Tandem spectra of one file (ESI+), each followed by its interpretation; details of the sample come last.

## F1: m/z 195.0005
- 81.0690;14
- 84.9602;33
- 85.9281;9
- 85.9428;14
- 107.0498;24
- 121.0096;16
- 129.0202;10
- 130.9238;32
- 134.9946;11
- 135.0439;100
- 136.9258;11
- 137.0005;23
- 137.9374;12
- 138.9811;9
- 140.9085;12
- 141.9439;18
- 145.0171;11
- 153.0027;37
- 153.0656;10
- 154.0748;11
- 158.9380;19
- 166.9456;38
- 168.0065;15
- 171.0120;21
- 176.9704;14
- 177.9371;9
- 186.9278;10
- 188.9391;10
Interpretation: No confident formula. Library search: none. Elutes at 55 s.

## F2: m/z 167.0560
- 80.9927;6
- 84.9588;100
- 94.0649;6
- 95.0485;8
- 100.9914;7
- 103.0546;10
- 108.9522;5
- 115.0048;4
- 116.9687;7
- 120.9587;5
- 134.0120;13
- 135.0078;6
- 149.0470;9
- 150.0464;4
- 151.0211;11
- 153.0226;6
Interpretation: Low-mass fragments fit 94.0649 C6H8N+. No confident formula. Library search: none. Elutes at 57 s.

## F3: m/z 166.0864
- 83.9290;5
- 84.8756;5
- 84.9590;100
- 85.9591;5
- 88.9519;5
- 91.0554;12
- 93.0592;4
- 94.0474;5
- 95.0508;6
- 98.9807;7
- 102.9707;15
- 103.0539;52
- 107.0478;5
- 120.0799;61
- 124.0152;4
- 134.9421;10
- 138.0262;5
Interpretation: Composition C9H12NO2+; not identified further. A better scan would help confirm this. Elutes at 68 s.

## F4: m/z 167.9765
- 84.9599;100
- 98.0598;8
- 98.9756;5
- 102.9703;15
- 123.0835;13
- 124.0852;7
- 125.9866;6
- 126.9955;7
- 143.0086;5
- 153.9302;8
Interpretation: Reads as inorganic or metal-containing ion. Elutes at 89 s.

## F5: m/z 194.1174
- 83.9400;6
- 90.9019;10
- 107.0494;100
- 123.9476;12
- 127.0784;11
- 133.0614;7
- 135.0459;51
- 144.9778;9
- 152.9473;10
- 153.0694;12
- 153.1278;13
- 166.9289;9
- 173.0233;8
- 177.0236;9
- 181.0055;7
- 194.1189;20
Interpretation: Composition C11H16NO2+; not identified further. Elutes at 98 s.

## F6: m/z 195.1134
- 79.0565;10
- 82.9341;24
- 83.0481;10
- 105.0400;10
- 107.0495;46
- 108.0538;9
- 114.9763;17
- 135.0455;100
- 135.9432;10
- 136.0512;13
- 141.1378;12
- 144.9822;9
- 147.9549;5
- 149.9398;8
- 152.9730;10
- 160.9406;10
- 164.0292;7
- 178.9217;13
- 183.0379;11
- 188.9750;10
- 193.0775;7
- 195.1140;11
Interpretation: Composition C10H15N2O2+; not identified further. A better scan would help confirm this. Elutes at 126 s.

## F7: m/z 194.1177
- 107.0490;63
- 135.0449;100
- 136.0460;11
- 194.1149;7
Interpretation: Composition C11H16NO2+; not identified further. A better scan would help confirm this. Elutes at 136 s.
Peak formulas, by exact mass: 135.0449 C8H7O2+ (loss of C3H9N); 107.0490 C7H7O+ (loss of C4H9NO)

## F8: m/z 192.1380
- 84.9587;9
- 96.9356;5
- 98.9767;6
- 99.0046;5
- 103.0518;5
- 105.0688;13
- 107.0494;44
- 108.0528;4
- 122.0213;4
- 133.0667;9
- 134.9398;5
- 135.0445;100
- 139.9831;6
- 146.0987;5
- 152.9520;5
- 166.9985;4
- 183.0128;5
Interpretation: Composition C12H18NO+; not identified further. A better scan would help confirm this. Some main peaks are unassigned, so the spectrum may be mixed. Elutes at 141 s.

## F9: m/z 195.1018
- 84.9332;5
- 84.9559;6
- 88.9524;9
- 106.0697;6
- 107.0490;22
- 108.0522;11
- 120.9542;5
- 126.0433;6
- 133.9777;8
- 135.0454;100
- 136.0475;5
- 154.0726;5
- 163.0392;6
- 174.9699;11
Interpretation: Composition C11H15O3+; not identified further. A better scan would help confirm this. Elutes at 147 s.

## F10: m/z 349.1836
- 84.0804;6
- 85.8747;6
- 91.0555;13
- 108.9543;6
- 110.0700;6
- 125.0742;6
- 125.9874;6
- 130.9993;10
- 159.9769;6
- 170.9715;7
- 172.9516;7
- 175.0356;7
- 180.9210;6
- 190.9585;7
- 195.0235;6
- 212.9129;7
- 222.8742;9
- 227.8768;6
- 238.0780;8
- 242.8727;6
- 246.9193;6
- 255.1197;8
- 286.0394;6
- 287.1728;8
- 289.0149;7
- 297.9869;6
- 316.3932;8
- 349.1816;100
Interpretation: Ion formula probably C18H23F2N4O+. A better scan would help confirm this. Elutes at 147 s.

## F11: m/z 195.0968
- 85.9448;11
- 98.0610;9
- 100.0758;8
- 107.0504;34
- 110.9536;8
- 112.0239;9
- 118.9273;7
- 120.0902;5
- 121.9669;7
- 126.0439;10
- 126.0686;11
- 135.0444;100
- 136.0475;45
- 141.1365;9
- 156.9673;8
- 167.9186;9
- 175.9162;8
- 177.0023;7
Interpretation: No confident formula. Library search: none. Elutes at 153 s.

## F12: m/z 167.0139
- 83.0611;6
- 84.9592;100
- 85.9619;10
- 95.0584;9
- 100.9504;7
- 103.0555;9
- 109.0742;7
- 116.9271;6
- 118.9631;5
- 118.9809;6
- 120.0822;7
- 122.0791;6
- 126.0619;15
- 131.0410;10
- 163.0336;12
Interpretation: Reads as inorganic or metal-containing ion. A better scan would help confirm this. Elutes at 158 s.

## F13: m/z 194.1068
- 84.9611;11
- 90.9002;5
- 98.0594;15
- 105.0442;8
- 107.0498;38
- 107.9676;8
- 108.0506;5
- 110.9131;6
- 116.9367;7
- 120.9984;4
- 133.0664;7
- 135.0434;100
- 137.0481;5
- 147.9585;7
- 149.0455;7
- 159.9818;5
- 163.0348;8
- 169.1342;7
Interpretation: No confident formula. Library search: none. Elutes at 161 s.

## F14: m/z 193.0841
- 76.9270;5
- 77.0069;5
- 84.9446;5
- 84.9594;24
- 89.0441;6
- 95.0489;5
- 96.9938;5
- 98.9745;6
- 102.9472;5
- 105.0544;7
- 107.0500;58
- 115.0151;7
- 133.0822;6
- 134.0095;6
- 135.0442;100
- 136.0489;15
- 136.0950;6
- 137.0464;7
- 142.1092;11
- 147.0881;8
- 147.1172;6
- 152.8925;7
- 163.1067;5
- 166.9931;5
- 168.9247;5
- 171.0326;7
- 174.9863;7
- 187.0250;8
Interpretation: Low-mass fragments fit 105.0544 C4H9O3+. No confident formula. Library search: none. Elutes at 163 s.

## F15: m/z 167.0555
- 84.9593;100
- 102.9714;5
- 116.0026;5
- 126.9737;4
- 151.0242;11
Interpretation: Ion formula probably C5H11O6+. A better scan would help confirm this. Some main peaks are unassigned, so the spectrum may be mixed. Elutes at 176 s.

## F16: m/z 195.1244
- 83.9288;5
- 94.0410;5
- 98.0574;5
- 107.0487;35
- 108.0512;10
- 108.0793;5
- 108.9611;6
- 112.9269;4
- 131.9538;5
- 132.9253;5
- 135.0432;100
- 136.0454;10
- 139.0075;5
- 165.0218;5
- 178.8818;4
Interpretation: Tentative formulas, best first: C9H15N4O+ (39% of fragment height). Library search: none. Elutes at 203 s.

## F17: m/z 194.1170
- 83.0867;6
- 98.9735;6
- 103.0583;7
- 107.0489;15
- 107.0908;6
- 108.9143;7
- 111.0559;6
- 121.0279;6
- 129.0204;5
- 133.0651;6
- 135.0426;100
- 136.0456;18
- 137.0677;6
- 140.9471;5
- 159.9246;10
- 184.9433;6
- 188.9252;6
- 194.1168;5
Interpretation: Composition C11H16NO2+; not identified further. A better scan would help confirm this. Elutes at 207 s.

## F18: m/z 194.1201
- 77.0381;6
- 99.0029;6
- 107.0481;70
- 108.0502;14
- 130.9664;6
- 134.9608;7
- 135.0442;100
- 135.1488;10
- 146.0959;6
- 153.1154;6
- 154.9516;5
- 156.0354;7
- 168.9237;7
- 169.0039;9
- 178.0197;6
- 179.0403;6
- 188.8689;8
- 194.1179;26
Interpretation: No confident formula. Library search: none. Elutes at 212 s.

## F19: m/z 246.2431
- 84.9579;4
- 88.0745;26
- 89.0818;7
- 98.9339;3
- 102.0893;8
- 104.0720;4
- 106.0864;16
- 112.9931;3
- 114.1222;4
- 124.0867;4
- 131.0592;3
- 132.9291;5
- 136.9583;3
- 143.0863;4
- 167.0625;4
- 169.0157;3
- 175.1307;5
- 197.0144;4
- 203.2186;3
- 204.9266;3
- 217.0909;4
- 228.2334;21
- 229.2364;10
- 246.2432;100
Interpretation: Ion formula probably C14H32NO2+. Elutes at 212 s.

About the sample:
MS platform: maXis
Method: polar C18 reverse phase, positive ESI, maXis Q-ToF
Run type: blank
Study: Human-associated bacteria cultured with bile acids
